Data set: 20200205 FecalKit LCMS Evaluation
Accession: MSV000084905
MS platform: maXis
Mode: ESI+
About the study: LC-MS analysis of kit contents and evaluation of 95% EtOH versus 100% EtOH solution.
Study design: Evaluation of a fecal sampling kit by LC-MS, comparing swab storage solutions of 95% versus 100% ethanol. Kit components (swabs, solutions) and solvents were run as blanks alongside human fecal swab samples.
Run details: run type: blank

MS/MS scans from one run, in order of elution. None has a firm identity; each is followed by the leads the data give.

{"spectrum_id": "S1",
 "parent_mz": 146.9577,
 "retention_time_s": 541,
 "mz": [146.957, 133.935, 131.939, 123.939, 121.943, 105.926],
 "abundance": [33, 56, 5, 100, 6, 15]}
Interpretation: Likely inorganic or metal-containing ion.

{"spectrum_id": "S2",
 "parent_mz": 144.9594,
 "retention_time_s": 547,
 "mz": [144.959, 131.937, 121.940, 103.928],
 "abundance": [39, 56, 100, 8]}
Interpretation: Likely inorganic or metal-containing ion.

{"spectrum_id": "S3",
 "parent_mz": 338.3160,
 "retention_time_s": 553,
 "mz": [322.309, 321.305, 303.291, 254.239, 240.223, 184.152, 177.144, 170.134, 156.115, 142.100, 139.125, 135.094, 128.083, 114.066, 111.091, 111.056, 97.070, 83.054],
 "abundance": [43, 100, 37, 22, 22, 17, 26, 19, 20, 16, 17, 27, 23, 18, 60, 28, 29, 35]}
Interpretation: No formula scored well. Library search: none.

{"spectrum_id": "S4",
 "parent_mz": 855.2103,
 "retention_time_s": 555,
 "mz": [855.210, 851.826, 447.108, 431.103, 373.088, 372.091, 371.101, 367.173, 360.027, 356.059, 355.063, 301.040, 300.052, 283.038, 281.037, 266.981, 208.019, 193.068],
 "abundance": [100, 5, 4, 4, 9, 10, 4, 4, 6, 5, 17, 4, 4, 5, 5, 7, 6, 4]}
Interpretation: Tentative composition C42H40NaO18+. A better scan would help confirm this.
Annotated peaks: 301.040 = C8H13O12+; 355.063 = C13H16NaO10+; 373.088 = C17H18NaO8+; 447.108 = C25H19O8+; 855.210 = C42H40NaO18+ precursor

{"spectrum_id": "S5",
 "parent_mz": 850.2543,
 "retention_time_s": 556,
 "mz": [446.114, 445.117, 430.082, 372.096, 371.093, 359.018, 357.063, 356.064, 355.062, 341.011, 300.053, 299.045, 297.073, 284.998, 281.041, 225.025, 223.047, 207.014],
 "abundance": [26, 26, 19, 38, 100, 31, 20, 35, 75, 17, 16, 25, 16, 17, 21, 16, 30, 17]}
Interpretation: Tentative composition C42H44NO18+. This ion alone may not settle the call.
Annotated peaks: 207.014 = C6H7O8+; 223.047 = C10H9NO5+•; 225.025 = C6H9O9+; 430.082 = C13H20NO15+; 445.117 = C15H25O15+; 446.114 = C14H24NO15+

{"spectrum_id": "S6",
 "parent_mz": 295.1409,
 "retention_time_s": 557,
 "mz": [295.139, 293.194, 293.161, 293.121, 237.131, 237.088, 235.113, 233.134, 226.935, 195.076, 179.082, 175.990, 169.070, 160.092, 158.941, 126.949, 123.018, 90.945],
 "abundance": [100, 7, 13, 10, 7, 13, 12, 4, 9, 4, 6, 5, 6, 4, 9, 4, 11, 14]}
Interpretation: No formula scored well. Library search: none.

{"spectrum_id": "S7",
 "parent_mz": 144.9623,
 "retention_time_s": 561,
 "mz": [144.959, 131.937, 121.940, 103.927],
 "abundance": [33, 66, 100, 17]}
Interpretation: Likely inorganic or metal-containing ion.

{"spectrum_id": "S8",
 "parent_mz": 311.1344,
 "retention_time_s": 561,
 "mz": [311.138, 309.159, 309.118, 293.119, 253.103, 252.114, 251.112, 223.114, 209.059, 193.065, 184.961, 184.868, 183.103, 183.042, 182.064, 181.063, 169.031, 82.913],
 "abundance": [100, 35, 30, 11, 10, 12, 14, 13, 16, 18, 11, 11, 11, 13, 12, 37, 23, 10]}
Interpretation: Precursor loses C2H4O2 to 251.112. No formula scored well. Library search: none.
